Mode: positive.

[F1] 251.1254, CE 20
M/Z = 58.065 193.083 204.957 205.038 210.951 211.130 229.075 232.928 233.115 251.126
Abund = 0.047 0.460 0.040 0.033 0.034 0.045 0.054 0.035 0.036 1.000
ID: Ion formula probably C12H20NaO4+.
Peak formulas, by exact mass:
193.083 C9H14NaO3+ (loss of C3H6O)
233.115 C12H18NaO3+ (loss of H2O)
251.126 C12H20NaO4+ precursor

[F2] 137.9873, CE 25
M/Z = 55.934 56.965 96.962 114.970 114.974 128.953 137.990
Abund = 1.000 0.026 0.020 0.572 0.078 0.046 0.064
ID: Likely inorganic or metal-containing ion.

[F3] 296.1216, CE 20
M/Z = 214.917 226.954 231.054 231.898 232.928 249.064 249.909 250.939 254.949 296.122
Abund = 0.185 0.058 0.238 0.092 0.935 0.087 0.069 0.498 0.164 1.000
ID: Composition C17H18N3S+; not identified further. This scan alone may not settle the call. Much of the strong signal is not assigned to this ion.

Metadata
Organism listed for the study: Homo sapiens
Project: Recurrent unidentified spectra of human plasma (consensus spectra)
